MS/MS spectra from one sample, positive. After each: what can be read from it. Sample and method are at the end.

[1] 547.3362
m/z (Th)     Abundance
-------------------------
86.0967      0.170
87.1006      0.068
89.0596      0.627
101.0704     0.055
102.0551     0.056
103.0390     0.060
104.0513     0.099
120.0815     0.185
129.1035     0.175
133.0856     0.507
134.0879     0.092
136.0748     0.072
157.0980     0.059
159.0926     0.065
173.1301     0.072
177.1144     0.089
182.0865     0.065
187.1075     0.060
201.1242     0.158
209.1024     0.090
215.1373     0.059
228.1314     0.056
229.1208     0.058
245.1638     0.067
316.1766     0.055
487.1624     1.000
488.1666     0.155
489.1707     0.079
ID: Small ions: 102.0551 C4H8NO2+, 101.0704 C4H9N2O+, 89.0596 C4H9O2+, 86.0967 C5H12N+. Often a marker: 89.0596 (polyethylene glycol unit), 86.0967 (leucine or isoleucine immonium); isomers are possible. Formula: undetermined. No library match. Eluted at 3.3 min.

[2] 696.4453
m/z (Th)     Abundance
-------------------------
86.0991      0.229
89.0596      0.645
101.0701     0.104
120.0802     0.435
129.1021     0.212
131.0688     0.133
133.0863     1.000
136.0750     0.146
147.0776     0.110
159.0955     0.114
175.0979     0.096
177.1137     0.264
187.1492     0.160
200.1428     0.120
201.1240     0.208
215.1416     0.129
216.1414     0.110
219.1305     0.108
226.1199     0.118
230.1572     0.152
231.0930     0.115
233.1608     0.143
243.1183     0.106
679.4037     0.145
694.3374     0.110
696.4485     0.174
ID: Small ions: 120.0802 C8H10N+, 101.0701 C4H9N2O+, 89.0596 C4H9O2+. Often a marker: 120.0802 (phenylalanine immonium), 89.0596 (polyethylene glycol unit); isomers are possible. Formula: undetermined. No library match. Eluted at 3.6 min.

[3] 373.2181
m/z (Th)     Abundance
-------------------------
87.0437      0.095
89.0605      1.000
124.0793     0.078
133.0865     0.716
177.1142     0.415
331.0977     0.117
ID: Small ions: 89.0605 C4H9O2+, 87.0437 C4H7O2+. Often a marker: 89.0605 (polyethylene glycol unit); isomers are possible. Formula: undetermined. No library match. Eluted at 3.6 min.

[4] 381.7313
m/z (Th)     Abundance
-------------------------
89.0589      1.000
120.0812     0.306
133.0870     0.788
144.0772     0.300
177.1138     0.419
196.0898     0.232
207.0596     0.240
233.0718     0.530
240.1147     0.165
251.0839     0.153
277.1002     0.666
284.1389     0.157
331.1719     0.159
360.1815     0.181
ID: Small ions: 120.0812 C8H10N+, 89.0589 C4H9O2+. Often a marker: 120.0812 (phenylalanine immonium), 89.0589 (polyethylene glycol unit); isomers are possible. Formula: undetermined. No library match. Eluted at 3.6 min.

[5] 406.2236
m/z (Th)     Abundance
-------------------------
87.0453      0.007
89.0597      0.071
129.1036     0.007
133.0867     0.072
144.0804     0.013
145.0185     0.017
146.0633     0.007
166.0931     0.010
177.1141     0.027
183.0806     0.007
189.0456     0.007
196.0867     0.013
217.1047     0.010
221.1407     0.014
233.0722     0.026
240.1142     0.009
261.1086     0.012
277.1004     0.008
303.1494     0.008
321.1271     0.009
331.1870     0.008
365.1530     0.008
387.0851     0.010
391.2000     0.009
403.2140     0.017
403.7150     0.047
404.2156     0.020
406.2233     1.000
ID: Small ions: 144.0804 C10H10N+, 89.0597 C4H9O2+. Often a marker: 89.0597 (polyethylene glycol unit); isomers are possible. Formula: undetermined. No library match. Eluted at 3.7 min.

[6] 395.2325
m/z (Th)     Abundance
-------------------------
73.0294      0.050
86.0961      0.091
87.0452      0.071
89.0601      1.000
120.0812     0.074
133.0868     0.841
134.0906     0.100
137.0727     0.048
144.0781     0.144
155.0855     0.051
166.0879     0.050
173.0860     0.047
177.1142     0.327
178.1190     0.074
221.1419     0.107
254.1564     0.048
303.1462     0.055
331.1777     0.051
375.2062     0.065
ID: Small ions: 155.0855 C12H11+, 120.0812 C8H10N+, 89.0601 C4H9O2+, 86.0961 C5H12N+. Often a marker: 89.0601 (polyethylene glycol unit); isomers are possible. Formula: undetermined. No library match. Eluted at 3.7 min.

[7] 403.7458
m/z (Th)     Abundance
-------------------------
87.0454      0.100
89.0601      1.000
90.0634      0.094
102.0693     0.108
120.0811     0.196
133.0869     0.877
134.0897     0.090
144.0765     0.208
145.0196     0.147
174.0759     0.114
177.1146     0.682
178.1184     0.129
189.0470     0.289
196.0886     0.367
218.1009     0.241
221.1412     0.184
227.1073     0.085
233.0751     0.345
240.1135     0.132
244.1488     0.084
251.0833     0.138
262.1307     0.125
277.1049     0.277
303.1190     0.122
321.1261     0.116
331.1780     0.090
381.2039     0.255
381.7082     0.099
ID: Small ions: 120.0811 C8H10N+, 89.0601 C4H9O2+. Often a marker: 120.0811 (phenylalanine immonium), 89.0601 (polyethylene glycol unit); isomers are possible. Formula: undetermined. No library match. Eluted at 3.7 min.

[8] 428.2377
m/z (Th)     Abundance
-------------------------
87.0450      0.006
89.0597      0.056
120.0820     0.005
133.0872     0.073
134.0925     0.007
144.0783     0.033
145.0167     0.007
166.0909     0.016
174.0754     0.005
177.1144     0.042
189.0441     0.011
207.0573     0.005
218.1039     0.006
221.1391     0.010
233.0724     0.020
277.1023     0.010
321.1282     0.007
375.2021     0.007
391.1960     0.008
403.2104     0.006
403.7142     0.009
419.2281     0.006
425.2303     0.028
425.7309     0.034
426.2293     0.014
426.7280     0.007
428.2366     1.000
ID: Small ions: 89.0597 C4H9O2+, 87.0450 C4H7O2+. Often a marker: 89.0597 (polyethylene glycol unit); isomers are possible. Formula: undetermined. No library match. Eluted at 3.7 min.

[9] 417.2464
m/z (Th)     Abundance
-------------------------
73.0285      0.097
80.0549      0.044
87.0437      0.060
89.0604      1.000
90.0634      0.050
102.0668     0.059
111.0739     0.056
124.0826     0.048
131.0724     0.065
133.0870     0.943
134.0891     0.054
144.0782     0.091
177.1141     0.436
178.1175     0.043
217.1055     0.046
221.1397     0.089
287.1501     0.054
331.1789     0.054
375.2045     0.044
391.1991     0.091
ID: Reads as magnesium adduct ion (MgC13H37N4O9+). Confidence 0.59. Eluted at 3.7 min.

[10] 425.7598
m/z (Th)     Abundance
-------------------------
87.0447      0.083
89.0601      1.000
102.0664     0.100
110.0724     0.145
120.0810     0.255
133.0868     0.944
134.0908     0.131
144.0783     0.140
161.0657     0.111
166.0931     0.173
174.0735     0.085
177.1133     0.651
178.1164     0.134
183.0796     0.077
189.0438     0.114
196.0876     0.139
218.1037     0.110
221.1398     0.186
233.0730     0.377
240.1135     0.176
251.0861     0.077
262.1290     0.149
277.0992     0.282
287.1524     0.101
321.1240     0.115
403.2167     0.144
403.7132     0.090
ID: Small ions: 120.0810 C8H10N+, 89.0601 C4H9O2+, 87.0447 C4H7O2+. Often a marker: 120.0810 (phenylalanine immonium), 89.0601 (polyethylene glycol unit); isomers are possible. Formula: undetermined. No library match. Eluted at 3.7 min.

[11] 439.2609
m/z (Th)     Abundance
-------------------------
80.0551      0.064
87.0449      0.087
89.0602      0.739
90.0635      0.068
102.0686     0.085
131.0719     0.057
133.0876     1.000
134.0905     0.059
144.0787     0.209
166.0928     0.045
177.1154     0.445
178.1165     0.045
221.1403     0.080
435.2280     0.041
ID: Small ions: 89.0602 C4H9O2+, 87.0449 C4H7O2+. Often a marker: 89.0602 (polyethylene glycol unit); isomers are possible. Formula: undetermined. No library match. Eluted at 3.8 min.

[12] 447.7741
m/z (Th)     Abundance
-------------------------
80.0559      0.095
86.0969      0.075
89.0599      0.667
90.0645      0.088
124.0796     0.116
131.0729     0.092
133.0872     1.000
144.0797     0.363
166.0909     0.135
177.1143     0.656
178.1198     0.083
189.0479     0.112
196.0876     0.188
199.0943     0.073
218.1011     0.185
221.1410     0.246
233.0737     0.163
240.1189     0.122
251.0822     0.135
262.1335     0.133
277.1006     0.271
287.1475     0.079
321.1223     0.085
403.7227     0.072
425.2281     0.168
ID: Small ions: 89.0599 C4H9O2+, 86.0969 C5H12N+. Often a marker: 89.0599 (polyethylene glycol unit); isomers are possible. Formula: undetermined. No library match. Eluted at 3.8 min.

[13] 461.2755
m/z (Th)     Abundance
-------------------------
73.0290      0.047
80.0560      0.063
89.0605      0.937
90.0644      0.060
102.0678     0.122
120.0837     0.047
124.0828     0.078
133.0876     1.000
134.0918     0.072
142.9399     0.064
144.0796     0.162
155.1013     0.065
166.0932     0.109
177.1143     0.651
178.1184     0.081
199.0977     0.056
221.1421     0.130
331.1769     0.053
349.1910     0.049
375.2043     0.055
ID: Ion formula probably C24H37N4O5+. This ion alone may not settle the call. Confidence 0.54. Eluted at 3.8 min.
Annotated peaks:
  73.0290 C3H5O2+
  144.0796 C10H10N+
  199.0977 C11H11N4+
  349.1910 C22H25N2O2+

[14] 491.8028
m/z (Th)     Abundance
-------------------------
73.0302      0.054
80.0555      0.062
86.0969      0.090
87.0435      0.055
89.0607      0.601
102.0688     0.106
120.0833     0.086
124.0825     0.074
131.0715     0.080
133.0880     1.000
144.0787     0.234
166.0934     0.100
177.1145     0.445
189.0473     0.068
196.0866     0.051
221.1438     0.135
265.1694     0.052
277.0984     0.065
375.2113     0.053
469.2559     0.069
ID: Small ions: 87.0435 C4H7O2+, 86.0969 C5H12N+. Formula: undetermined. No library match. Eluted at 3.9 min.

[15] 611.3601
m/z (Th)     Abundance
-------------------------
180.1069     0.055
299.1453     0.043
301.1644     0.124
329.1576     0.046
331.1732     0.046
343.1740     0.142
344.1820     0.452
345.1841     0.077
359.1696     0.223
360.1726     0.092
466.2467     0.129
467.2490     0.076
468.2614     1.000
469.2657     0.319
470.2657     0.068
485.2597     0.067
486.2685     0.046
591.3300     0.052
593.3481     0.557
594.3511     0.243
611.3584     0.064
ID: Precursor loses H2O to 593.3481. Candidate ion formulas, none certain: C37H47N4O4+, score 0.11. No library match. Eluted at 4.0 min.

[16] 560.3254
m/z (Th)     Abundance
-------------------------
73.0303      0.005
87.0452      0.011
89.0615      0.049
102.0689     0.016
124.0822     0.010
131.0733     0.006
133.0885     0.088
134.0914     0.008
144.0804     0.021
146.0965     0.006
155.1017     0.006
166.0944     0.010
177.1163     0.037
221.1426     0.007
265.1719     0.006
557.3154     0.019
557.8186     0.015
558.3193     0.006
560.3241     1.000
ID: Small ions: 146.0965 C10H12N+, 144.0804 C10H10N+. Formula: undetermined. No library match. Eluted at 4.0 min.

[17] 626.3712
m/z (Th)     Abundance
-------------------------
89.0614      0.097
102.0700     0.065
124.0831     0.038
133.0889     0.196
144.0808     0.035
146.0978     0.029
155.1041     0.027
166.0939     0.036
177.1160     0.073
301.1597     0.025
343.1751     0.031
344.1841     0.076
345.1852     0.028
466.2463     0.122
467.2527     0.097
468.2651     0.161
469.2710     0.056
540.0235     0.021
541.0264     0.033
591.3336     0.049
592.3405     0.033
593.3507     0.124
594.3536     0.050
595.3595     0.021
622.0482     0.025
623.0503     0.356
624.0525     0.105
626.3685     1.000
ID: Precursor loses H2O + NH3 to 591.3336. Small ions: 144.0808 C10H10N+. Formula: undetermined. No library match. Eluted at 4.1 min.

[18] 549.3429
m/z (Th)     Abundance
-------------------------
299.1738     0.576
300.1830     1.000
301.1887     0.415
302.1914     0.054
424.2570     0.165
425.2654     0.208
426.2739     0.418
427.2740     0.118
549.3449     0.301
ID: Ion C32H45N4O4+, likely [M+H]+ of C32H44N4O4; structure open. A better scan would help confirm this. Confidence 0.89. Eluted at 4.6 min.
Annotated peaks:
  299.1738 C18H23N2O2+
  424.2570 C25H34N3O3+
  425.2654 C27H37O4+
  427.2740 C29H35N2O+
  549.3449 precursor

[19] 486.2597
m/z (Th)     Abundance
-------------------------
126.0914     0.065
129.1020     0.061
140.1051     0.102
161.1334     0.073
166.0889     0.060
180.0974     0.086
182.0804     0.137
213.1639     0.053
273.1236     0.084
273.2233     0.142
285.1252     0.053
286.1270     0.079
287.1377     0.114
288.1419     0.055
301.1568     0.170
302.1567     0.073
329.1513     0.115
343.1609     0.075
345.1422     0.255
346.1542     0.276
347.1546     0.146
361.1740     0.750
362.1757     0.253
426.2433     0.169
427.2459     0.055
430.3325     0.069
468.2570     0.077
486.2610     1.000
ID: Ion C26H36N3O6+, likely [M+H]+ of C26H35N3O6; structure open. Confidence 0.74. Eluted at 4.7 min.
Annotated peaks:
  126.0914 C7H12NO+
  129.1020 C6H13N2O+
  140.1051 C8H14NO+
  180.0974 C5H14N3O4+
  182.0804 C9H12NO3+
  213.1639 C16H21+
  273.1236 C15H17N2O3+
  286.1270 C13H20NO6+
  287.1377 C16H19N2O3+
  302.1567 C14H24NO6+
  329.1513 C23H21O2+
  343.1609 C19H23N2O4+
  345.1422 C18H21N2O5+
  361.1740 C19H25N2O5+
  486.2610 precursor

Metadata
Organism or sample type: Homo sapiens
MS platform: maXis
Preparation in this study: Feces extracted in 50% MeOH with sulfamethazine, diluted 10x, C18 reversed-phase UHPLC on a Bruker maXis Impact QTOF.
Treatment: with buffer
Extract: 50% methanol
Method: C18 RP-UHPLC, Bruker maXis Impact
Material: feces
Clinical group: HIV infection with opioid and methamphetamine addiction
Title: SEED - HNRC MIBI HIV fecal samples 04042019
Tags: CMI, SEED, HIV, fecal, Human
